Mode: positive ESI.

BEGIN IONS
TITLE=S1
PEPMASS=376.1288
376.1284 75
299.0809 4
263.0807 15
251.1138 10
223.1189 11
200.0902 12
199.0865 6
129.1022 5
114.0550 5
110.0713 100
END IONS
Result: Candidate ion formulas, none certain: C21H18N3O4+ 0.78. Top candidate: [M+H]+ of C21H17N3O4. Under C21H18N3O4+: fragments: 263.0807 C16H11N2O2+, 199.0865 C12H11N2O+, 110.0713 C5H8N3+. CE 30.

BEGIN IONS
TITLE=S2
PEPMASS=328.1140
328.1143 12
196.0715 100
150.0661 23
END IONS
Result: Mass differences fit C5H8O4 to 196.0715. Assigned ions: 196.0715 C8H10N3O3+, 150.0661 C7H8N3O+. Best ion formula, uncertain: C13H18N3O7+. CE 30.

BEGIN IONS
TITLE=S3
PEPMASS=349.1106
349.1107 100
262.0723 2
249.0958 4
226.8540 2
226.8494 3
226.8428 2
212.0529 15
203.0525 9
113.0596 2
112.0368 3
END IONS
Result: Mass differences fit C6H10O4 to 203.0525. Best ion formula, uncertain: C13H18N4NaO6+. This ion alone may not settle the call. CE 30.

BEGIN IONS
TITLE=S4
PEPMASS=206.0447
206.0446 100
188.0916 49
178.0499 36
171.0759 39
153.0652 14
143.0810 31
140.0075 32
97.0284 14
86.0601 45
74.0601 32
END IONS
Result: Mass differences fit CO to 178.0499. Fragments with one fitting formula: 171.0759 C7H11N2O3+, 143.0810 C6H11N2O2+, 97.0284 C5H5O2+. CE 30.

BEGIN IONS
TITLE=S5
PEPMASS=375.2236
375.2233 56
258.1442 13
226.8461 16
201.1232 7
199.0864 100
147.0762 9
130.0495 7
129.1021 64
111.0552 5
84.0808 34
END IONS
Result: Candidate ion formulas, none certain: C16H31N4O6+ 0.76. Top candidate: [M+H]+ of C16H30N4O6. Under C16H31N4O6+: peaks explained: 199.0864 C12H11N2O+, 129.1021 C6H13N2O+, 84.0808 C5H10N+. CE 30.

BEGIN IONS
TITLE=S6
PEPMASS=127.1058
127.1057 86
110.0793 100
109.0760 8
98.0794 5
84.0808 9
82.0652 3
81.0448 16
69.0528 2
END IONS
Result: Mass differences fit NH3 to 110.0793. The ion is C6H12N3+. What was isolated is the M+1 isotope of that ion. CE 30.

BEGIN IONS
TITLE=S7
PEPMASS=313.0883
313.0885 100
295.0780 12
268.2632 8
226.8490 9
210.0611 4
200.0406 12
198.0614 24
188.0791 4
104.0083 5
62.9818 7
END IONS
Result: Mass differences fit H2O to 295.0780. CE 30.

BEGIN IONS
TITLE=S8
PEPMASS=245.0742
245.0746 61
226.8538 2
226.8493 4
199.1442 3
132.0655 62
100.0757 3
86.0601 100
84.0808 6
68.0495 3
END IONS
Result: Fragments with one fitting formula: 132.0655 C5H10NO3+, 86.0601 C4H8NO+. Candidate ion formulas, none certain: C7H14N2NaO6+ 0.33. CE 30.

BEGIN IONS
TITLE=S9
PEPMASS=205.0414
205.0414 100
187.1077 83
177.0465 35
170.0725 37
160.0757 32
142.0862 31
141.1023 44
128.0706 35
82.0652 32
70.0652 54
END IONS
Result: Mass differences fit CO to 177.0465. Fragments with one fitting formula: 128.0706 C6H10NO2+. CE 30.

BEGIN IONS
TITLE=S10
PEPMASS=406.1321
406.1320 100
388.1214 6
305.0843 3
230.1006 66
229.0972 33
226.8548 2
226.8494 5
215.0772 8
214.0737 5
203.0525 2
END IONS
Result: Mass differences fit C6H8O6 to 230.1006. [M+Na]+ of C14H25NO11; a weak lead is Gal.beta.1-4GlcNAc, CC(=O)NC1C(O)OC(CO)C(OC2OC(CO)C(O)C(O)C2O)C1O or something close to it. This scan alone may not settle the call. CE 30.
Structure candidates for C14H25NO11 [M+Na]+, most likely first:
Gal.beta.1-4GlcNAc, CC(=O)NC1C(O)OC(CO)C(OC2OC(CO)C(O)C(O)C2O)C1O (0.47)
Glycan Lacto-N-biose, CC(=O)NC1C(O)OC(CO)C(O)C1OC1OC(CO)C(O)C(O)C1O (0.09)
beta-Galp-(1->6)-GlcNAcp, CC(=O)NC1C(O)OC(COC2OC(CO)C(O)C(O)C2O)C(O)C1O (0.06)
beta-Galf-(1->4)-GlcpNAc, CC(=O)NC1C(O)OC(CO)C(OC2OC(C(O)CO)C(O)C2O)C1O (0.04)
CC(=O)NC1C(O)C(CO)OC(OC2C(CO)OC(O)C(O)C2O)C1O (0.04)
other (0.30)

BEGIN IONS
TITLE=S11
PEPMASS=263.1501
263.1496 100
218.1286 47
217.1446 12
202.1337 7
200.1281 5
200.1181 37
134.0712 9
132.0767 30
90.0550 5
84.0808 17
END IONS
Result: Mass differences fit CH3NO to 218.1286, CH2O2 to 217.1446. Main product ions: 218.1286 C12H16N3O+, 200.1181 C12H14N3+, 132.0767 C4H10N3O2+. Best ion formula, uncertain: C13H19N4O2+. CE 30.

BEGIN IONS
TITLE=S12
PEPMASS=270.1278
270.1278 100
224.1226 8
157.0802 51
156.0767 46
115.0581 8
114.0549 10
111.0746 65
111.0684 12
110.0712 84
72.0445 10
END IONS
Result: [M+H]+ of C11H16N4O4, probably N-Acetyl-L-carnosine, CC(=O)NCCC(=O)NC(Cc1cnc[nH]1)C(=O)O. What was isolated is the M+1 isotope of that ion. CE 30.

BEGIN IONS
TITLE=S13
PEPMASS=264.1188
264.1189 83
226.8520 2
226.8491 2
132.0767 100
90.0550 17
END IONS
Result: Mass differences fit C5H8O4 to 132.0767. Tentatively Creatine riboside, CN(CC(=O)O)C(N)=NC1OC(CO)C(O)C1O (C9H17N3O6, [M+H]+). Likely class: Carboxylic acids and derivatives. CE 30.
Structure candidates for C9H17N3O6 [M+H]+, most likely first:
Creatine riboside, CN(CC(=O)O)C(N)=NC1OC(CO)C(O)C1O (0.50)
CN(CC(=O)OC1OCC(O)C(O)C1O)C(=N)N (in silico) (0.03)
other (0.47)

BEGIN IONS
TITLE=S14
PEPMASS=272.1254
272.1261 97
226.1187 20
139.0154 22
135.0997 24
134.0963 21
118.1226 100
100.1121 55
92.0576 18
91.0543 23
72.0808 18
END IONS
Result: Best ion formula, uncertain: C9H23NO6P+. Likely class: Glycerophospholipids. CE 30.
Structure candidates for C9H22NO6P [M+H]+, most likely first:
CC[N+](C)(C)CCOP(=O)([O-])OCC(O)CO (0.13)
C[N+](C)(C)CCCOP(=O)([O-])OCC(O)CO (in silico) (0.08)
CC(C[N+](C)(C)C)OP(=O)([O-])OCC(O)CO (0.06)
other (0.73)

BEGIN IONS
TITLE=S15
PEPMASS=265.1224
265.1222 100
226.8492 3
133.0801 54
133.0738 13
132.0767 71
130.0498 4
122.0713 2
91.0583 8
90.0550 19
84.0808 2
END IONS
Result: Mass differences fit C5H8O4 to 133.0801. Ion C9H18N3O6+, likely [M+H]+ of C9H17N3O6; structure open. Likely class: Carboxylic acids and derivatives. What was isolated is the M+1 isotope of that ion. CE 30.

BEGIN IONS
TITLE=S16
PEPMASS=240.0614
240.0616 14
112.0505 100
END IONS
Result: Best ion formula, uncertain: C9H10N3O5+. CE 30.
Structure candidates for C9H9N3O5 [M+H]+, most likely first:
Nc1ccn(C2CC(=O)C(C(=O)O)O2)c(=O)n1 (in silico) (0.05)
Nc1ccn(C2OC(C(=O)O)=CC2O)c(=O)n1 (in silico) (0.04)
Nc1ccn(C2OC(CO)C(=O)C2=O)c(=O)n1 (in silico) (0.03)
other (0.88)

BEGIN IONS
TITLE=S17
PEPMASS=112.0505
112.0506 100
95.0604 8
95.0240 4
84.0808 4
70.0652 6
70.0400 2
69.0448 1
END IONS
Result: Mass differences fit NH3 to 95.0240, C2H2O to 70.0400, HNCO to 69.0448. The ion is C4H6N3O+. Possibly formed in the source. CE 30.

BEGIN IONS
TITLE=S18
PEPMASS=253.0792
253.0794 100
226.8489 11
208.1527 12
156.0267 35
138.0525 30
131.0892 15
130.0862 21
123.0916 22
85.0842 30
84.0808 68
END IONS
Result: [M+Na]+ of C9H14N2O5; a weak lead is Aspartyl-proline, NC(CC(=O)O)C(=O)N1CCCC1C(=O)O or something close to it. Likely class: Carboxylic acids and derivatives. This ion alone may not settle the call. CE 30.

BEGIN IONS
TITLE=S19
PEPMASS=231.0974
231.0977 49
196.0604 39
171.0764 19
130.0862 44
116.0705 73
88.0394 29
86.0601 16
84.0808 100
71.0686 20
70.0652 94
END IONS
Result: Mass differences fit H2O + NH3 to 196.0604, C2H4O2 to 171.0764. Assigned ions: 196.0604 C9H10NO4+, 130.0862 C6H12NO2+, 116.0705 C5H10NO2+, 88.0394 C3H6NO2+, 84.0808 C5H10N+, 70.0652 C4H8N+. [M+H]+ of C9H14N2O5; a weak lead is Aspartyl-proline, NC(CC(=O)O)C(=O)N1CCCC1C(=O)O or something close to it. Likely class: Carboxylic acids and derivatives. CE 30.
Structure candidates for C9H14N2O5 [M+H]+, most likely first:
Aspartyl-proline, NC(CC(=O)O)C(=O)N1CCCC1C(=O)O (0.59)
other (0.41)

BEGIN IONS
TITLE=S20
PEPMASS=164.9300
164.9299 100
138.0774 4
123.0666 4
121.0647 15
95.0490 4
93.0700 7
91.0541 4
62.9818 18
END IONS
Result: No confident match or formula. CE 30.

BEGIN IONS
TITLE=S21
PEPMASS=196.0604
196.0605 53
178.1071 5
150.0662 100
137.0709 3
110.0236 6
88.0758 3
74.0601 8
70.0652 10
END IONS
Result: Best ion formula, uncertain: C9H10NO4+. Possibly formed in the source. CE 30.

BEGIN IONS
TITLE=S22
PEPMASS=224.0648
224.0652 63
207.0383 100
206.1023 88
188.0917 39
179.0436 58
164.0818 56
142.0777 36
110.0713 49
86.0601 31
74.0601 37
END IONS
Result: Mass differences fit NH3 to 207.0383, CH3NO to 179.0436. Best ion formula, uncertain: C12H13ClNO+. What was isolated is the M+2 isotope of that ion. CE 30.

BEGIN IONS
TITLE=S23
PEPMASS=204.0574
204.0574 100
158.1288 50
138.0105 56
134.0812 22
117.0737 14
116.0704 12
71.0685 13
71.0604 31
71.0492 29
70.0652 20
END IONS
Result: The ion is C12H11ClN+. This ion alone may not settle the call. CE 30.

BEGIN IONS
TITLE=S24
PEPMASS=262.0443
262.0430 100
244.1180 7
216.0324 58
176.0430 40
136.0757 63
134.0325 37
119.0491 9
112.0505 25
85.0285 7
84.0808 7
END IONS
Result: Mass differences fit C3H2O3 to 176.0430. Fragments with one fitting formula: 112.0505 C4H6N3O+, 85.0285 C4H5O2+. CE 30.

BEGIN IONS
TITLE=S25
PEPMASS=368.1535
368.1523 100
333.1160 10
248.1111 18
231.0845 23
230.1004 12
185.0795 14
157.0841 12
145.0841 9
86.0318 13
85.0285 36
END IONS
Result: Mass differences fit H2O + NH3 to 333.1160. The ion is C17H23N2O7+. What was isolated is the M+1 isotope of that ion. CE 30.

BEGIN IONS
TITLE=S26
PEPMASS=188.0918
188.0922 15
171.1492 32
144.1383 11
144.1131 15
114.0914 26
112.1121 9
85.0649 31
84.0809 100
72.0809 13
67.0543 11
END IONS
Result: Mass differences fit C2H2O3 to 114.0914. Best ion formula, uncertain: C8H14NO4+. Possibly formed in the source. CE 30.

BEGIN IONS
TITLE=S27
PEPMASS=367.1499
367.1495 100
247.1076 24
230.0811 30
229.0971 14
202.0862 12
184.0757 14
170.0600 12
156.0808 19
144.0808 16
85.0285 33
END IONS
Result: Candidate ion formulas, none certain: C17H23N2O7+ 0.92. Top candidate: [M+H]+ of C17H22N2O7. Under C17H23N2O7+: fragment formulas: 230.0811 C13H12NO3+, 85.0285 C4H5O2+. CE 30.

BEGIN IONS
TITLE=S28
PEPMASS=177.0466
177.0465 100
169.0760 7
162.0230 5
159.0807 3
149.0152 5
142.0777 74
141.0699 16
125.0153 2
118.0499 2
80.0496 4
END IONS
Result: Mass differences fit HCl to 141.0699. Best ion formula, uncertain: C11H10Cl+. Possibly formed in the source. CE 30.

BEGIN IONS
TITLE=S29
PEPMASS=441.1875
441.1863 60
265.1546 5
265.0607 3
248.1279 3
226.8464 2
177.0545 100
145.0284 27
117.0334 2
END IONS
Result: Candidate ion formulas, none certain: C21H33N2O4S2+ 0.38; C20H29N2O9+ 0.15. CE 30.

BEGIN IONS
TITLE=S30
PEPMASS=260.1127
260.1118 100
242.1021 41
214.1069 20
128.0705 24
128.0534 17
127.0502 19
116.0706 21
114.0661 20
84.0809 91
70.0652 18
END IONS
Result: Mass differences fit H2O to 242.1021, CH2O2 to 214.1069, C5H8O4 to 128.0705, C6H8O6 to 84.0809. Fragment formulas: 242.1021 C11H16NO5+, 128.0705 C6H10NO2+, 116.0706 C5H10NO2+, 84.0809 C5H10N+. Ion C11H18NO6+, likely [M+H]+ of C11H17NO6; structure open. CE 30.

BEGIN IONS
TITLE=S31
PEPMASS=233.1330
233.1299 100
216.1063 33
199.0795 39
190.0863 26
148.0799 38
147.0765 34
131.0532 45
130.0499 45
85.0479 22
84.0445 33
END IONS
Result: Mass differences fit NH3 to 216.1063. Ion C9H18N3O4+, likely [M+H]+ of C9H17N3O4; structure open. What was isolated is the M+1 isotope of that ion. CE 30.

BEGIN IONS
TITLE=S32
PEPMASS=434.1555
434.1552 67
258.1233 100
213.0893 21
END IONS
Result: Mass differences fit C6H8O6 to 258.1233. Candidate ion formulas, none certain: C20H24N3O8+ 0.79. Top candidate: [M+H]+ of C20H23N3O8. CE 30.

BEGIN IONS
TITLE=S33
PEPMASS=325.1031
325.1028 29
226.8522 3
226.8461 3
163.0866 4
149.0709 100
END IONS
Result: Mass differences fit C6H8O6 to 149.0709. Best ion formula, uncertain: C14H17N2O7+. CE 30.

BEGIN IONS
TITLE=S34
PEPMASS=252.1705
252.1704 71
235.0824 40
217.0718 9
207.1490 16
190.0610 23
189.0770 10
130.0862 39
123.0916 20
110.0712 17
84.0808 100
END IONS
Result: Mass differences fit CH3NO to 207.1490. Best ion formula, uncertain: C13H22N3O2+. CE 30.
